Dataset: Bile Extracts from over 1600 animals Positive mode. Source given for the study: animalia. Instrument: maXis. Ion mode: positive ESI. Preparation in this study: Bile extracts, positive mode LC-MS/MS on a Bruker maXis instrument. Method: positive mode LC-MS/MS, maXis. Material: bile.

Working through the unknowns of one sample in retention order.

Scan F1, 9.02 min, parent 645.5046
Mz 184.0726 Int 2
Mz 223.1288 Int 10
Mz 237.1447 Int 2
Mz 249.1509 Int 4
Mz 263.1048 Int 3
Mz 263.1601 Int 19
Mz 264.1609 Int 3
Mz 335.2129 Int 2
Mz 345.2338 Int 5 "C20H34NaO3+"
Mz 359.2233 Int 2
Mz 363.1499 Int 3
Mz 363.2480 Int 89
Mz 364.2540 Int 20
Mz 365.2572 Int 3
Mz 578.4974 Int 3
Mz 642.4893 Int 5
Mz 643.4873 Int 21
Mz 645.5064 Int 100 "C38H70NaO6+ (precursor)"
Best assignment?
Ion formula probably C38H70NaO6+.

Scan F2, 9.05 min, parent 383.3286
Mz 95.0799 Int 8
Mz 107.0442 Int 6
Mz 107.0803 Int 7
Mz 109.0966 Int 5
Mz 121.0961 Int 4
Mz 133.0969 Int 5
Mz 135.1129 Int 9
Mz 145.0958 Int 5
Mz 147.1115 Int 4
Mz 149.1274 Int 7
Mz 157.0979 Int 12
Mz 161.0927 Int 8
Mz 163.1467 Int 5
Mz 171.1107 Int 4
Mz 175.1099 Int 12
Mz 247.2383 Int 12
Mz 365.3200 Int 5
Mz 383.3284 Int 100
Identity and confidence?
Composition C27H43O+; not identified further. This scan alone may not settle the call.

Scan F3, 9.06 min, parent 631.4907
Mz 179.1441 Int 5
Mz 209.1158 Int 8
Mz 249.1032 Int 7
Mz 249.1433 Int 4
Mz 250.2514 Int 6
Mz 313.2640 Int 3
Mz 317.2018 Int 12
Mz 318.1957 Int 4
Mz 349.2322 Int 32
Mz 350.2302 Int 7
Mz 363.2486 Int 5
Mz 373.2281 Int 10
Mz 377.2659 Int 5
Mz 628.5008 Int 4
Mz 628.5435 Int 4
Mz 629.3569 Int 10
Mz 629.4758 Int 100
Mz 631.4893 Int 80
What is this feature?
Composition C37H68NaO6+; not identified further. This scan alone may not settle the call.

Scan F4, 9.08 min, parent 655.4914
Mz 237.1429 Int 4 "C12H22NaO3+"
Mz 264.2587 Int 3
Mz 277.1721 Int 3 "C15H26NaO3+"
Mz 317.2088 Int 21
Mz 318.1786 Int 2
Mz 318.2120 Int 4
Mz 351.2520 Int 3 "C21H35O4+"
Mz 359.2501 Int 3 "C21H36NaO3+"
Mz 371.2019 Int 3
Mz 373.2286 Int 13 "C21H34NaO4+"
Mz 374.2289 Int 4
Mz 375.2426 Int 4
Mz 377.2653 Int 14
Mz 383.3273 Int 4
Mz 652.4766 Int 4
Mz 653.4219 Int 3
Mz 653.4795 Int 9
Mz 655.4901 Int 100 "C39H68NaO6+ (precursor)"
Which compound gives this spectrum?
Ion formula probably C39H68NaO6+.

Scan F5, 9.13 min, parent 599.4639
Mz 95.0835 Int 5 "C7H11+"
Mz 107.0803 Int 5
Mz 163.1105 Int 5 "C11H15O+"
Mz 211.0894 Int 7
Mz 300.1888 Int 4
Mz 317.1486 Int 6
Mz 317.2072 Int 100 "C20H29O3+"
Mz 318.1962 Int 16
Mz 319.2228 Int 24 "C20H31O3+"
Mz 321.2364 Int 10 "C20H33O3+"
Mz 341.2020 Int 10
Mz 343.2222 Int 5 "C22H31O3+"
Mz 383.3211 Int 8
Mz 534.4880 Int 11
Mz 596.4352 Int 8
Mz 597.3702 Int 6
Mz 597.4637 Int 12
Mz 599.4673 Int 92 "C38H63O5+ (precursor)"
What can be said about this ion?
Ion formula probably C38H63O5+. This scan alone may not settle the call.

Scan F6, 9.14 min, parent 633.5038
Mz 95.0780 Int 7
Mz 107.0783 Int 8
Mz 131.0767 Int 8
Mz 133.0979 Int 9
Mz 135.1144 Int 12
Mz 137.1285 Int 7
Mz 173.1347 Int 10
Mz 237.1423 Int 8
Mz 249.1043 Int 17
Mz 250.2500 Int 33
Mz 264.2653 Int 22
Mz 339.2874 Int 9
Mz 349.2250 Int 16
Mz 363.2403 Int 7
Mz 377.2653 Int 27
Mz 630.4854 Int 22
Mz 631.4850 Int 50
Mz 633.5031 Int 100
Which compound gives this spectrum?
Ion formula probably C39H69O6+. This scan alone may not settle the call.

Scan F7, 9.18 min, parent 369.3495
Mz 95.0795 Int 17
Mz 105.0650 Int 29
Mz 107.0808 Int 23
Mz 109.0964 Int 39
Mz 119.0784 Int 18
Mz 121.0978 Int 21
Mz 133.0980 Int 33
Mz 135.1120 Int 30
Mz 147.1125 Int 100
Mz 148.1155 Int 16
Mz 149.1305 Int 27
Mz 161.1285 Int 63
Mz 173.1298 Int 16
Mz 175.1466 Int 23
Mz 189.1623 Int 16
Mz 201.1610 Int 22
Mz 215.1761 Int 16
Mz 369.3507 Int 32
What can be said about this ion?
Composition C27H45+; not identified further. This scan alone may not settle the call. Some main peaks are unassigned, so the spectrum may be mixed.

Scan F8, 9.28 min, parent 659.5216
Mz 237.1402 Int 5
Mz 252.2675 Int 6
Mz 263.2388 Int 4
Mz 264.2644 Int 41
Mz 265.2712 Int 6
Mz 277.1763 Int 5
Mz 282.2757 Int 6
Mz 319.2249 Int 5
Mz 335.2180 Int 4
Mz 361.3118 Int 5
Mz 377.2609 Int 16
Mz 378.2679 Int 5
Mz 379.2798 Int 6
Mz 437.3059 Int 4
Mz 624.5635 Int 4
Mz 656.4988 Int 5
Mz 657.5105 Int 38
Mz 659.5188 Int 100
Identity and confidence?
Composition C39H72NaO6+; not identified further. This scan alone may not settle the call.

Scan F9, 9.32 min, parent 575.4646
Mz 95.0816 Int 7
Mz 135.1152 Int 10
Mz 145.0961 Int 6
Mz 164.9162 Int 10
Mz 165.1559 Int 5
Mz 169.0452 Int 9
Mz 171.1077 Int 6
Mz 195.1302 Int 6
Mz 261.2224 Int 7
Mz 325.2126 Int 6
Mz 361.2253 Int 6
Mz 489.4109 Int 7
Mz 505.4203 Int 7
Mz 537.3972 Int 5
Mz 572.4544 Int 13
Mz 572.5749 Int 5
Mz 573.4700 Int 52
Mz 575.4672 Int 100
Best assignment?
Ion formula probably C36H63O5+. This scan alone may not settle the call.

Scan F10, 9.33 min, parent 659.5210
Mz 237.1464 Int 4 "C14H21O3+"
Mz 252.2669 Int 4
Mz 263.2356 Int 5 "C18H31O+"
Mz 264.2661 Int 21
Mz 265.2652 Int 3
Mz 319.2265 Int 3 "C20H31O3+"
Mz 335.2202 Int 3 "C20H31O4+"
Mz 359.2568 Int 3 "C23H35O3+"
Mz 375.2429 Int 3 "C21H36NaO4+"
Mz 377.2657 Int 25
Mz 378.2643 Int 7
Mz 379.2792 Int 3
Mz 617.4680 Int 5 "C36H66NaO6+"
Mz 618.4813 Int 3
Mz 656.5045 Int 2
Mz 657.4241 Int 3
Mz 657.5072 Int 14
Mz 659.5206 Int 100 "C39H72NaO6+ (precursor)"
Identity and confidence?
Likely formula C39H72O6 ([M+Na]+, ion C39H72NaO6+). Likely class: Glycerolipids. This scan alone may not settle the call.

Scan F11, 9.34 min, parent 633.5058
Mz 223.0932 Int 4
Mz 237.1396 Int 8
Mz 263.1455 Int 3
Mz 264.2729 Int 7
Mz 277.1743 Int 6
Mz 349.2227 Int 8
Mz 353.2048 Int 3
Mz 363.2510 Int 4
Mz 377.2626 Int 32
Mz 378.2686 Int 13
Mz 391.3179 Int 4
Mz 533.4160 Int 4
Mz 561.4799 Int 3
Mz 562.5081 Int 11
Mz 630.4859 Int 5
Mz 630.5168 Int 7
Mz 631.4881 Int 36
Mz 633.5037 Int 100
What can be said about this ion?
Ion formula probably C39H69O6+. This scan alone may not settle the call.

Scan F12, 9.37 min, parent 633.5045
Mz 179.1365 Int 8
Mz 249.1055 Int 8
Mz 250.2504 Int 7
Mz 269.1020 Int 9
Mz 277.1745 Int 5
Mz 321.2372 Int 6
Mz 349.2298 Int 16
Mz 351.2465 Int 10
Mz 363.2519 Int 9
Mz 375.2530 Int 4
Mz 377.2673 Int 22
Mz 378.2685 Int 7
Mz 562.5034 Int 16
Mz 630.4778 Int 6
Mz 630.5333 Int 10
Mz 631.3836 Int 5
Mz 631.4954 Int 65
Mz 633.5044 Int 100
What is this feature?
Ion formula probably C39H69O6+. This scan alone may not settle the call.

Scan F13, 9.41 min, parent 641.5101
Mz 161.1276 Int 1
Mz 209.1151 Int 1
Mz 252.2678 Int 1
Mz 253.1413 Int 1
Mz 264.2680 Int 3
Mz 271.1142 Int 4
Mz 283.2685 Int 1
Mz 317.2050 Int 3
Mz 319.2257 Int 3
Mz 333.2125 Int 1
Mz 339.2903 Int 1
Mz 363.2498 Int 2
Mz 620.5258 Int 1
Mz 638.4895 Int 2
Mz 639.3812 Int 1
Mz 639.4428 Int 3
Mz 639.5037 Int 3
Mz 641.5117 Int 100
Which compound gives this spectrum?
Ion formula probably C41H69O5+. This scan alone may not settle the call.

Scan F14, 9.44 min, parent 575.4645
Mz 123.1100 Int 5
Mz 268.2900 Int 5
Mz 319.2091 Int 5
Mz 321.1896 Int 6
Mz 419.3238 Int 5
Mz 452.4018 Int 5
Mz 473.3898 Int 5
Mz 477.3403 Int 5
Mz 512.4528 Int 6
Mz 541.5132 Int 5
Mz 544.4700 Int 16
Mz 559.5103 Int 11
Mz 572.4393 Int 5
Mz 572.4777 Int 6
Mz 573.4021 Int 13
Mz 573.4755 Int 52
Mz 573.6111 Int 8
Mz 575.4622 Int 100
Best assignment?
Not annotated.

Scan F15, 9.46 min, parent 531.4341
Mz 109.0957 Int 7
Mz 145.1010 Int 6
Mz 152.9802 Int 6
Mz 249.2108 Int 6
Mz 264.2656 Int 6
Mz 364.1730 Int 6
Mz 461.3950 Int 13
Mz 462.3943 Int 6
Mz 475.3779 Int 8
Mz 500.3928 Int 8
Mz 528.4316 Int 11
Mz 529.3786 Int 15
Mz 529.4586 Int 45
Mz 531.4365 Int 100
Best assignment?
Ion formula probably C32H60NaO4+. This scan alone may not settle the call.

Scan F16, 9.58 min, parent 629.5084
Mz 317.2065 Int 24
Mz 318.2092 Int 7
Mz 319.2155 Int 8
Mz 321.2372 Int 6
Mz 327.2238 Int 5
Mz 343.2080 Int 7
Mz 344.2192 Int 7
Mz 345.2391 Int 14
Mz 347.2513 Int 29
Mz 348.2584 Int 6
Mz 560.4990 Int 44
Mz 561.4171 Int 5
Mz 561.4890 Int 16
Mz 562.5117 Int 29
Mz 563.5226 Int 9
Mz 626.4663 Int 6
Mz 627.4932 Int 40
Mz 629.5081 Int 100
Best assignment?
Ion formula probably C38H70NaO5+. This scan alone may not settle the call.

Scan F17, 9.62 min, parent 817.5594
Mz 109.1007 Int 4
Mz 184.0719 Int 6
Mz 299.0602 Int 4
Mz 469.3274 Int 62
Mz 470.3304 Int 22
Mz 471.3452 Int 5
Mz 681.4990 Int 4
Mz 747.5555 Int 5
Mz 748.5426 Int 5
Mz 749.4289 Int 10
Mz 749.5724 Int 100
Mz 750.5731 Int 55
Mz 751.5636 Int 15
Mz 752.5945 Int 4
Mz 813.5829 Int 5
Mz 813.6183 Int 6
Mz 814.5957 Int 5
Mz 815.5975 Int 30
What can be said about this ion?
Ion formula probably C47H79NO8P+. The selected precursor is its M+1 isotope peak.

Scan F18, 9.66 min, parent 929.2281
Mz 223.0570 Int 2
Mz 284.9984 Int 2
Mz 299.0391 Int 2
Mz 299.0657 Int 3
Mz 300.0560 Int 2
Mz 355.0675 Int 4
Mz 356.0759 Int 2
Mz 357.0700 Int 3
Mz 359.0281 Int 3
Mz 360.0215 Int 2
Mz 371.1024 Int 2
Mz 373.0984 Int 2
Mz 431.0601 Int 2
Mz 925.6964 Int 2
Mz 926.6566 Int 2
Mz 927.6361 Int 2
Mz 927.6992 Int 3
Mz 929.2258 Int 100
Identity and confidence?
Reads as siloxane background ion. This scan alone may not settle the call.

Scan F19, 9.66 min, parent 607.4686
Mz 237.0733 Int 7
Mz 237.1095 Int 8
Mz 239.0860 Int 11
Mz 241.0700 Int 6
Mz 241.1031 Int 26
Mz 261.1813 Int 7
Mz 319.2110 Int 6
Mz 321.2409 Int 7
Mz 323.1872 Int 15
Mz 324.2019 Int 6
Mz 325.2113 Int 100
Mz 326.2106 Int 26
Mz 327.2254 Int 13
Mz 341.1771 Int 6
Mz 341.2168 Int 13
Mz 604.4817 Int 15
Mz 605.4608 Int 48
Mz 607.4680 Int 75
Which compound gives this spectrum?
Ion formula probably C38H64NaO4+. This scan alone may not settle the call.

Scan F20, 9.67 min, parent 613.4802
Mz 96.0852 Int 11
Mz 195.1017 Int 14 "C11H15O3+"
Mz 233.0757 Int 13 "C11H14NaO4+"
Mz 242.1104 Int 10
Mz 327.2129 Int 10
Mz 329.2273 Int 14
Mz 331.2227 Int 92
Mz 332.2211 Int 12
Mz 333.2389 Int 49
Mz 334.2528 Int 10
Mz 355.0551 Int 11
Mz 369.3624 Int 12
Mz 610.4994 Int 20
Mz 610.6212 Int 37
Mz 611.4255 Int 15
Mz 611.4807 Int 28
Mz 611.6336 Int 15
Mz 613.4802 Int 100 "C37H66NaO5+ (precursor)"
What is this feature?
Ion formula probably C37H66NaO5+. This scan alone may not settle the call.

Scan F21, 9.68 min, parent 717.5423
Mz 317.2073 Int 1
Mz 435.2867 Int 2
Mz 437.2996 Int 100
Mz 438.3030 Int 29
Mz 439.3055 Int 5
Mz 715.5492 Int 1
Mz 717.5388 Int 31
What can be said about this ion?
Ranked ion formulas (unconfirmed): C40H78O8P+ (95% of fragment height).

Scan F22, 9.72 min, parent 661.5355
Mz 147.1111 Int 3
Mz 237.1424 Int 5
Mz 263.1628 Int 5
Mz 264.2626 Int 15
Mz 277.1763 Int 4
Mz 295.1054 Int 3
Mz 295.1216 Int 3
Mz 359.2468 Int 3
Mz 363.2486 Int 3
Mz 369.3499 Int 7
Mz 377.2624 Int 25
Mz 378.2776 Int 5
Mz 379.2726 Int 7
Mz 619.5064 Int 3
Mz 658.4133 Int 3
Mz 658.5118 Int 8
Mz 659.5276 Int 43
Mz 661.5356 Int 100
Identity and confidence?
Ion formula probably C36H73N2O8+. This scan alone may not settle the call.

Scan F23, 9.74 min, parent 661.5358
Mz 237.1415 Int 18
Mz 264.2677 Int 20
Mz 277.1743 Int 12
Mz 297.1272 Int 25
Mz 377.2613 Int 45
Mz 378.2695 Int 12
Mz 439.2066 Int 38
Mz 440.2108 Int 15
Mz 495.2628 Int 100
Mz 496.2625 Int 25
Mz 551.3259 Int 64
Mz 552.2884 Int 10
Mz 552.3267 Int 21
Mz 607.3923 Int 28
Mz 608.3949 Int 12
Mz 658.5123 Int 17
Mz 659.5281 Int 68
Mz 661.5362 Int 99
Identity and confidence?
Ion formula probably C36H73N2O8+. This scan alone may not settle the call. Some main peaks are unassigned, so the spectrum may be mixed.

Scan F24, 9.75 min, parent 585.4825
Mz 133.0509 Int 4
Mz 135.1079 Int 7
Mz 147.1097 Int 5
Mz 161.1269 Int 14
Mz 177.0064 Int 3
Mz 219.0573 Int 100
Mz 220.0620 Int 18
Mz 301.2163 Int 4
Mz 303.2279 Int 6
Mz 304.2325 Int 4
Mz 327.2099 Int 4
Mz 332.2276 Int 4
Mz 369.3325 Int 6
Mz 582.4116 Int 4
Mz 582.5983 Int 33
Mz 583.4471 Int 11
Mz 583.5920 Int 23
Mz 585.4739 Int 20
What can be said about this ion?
Ion formula probably C38H65O4+. This ion alone may not settle the call. Some main peaks are unassigned, so the spectrum may be mixed.

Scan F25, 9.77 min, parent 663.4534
Mz 265.1003 Int 3
Mz 297.1286 Int 21
Mz 298.1332 Int 3
Mz 377.2633 Int 4
Mz 383.1433 Int 8
Mz 439.2017 Int 40 "C26H32O4P+"
Mz 440.2036 Int 9
Mz 495.2644 Int 100 "C30H40O4P+"
Mz 496.2663 Int 36
Mz 497.2688 Int 6
Mz 551.3254 Int 52 "C34H48O4P+"
Mz 552.3271 Int 17
Mz 553.3339 Int 4 "C34H50O4P+"
Mz 607.3815 Int 19 "C38H56O4P+"
Mz 608.3955 Int 9
Mz 660.5432 Int 3
Mz 661.5404 Int 9
Mz 663.4532 Int 7 "C42H64O4P+ (precursor)"
What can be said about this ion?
Likely Tris(2,4-di-tert-butylphenyl)phosphate, CC(C)(C)c1ccc(OP(=O)(Oc2ccc(C(C)(C)C)cc2C(C)(C)C)Oc2ccc(C(C)(C)C)cc2C(C)(C)C)c(C(C)(C)C)c1 (C42H63O4P, [M+H]+).
Chance of each structure for C42H63O4P [M+H]+: Tris(2,4-di-tert-butylphenyl)phosphate, CC(C)(C)c1ccc(OP(=O)(Oc2ccc(C(C)(C)C)cc2C(C)(C)C)Oc2ccc(C(C)(C)C)cc2C(C)(C)C)c(C(C)(C)C)c1: 0.82; not listed: 0.18
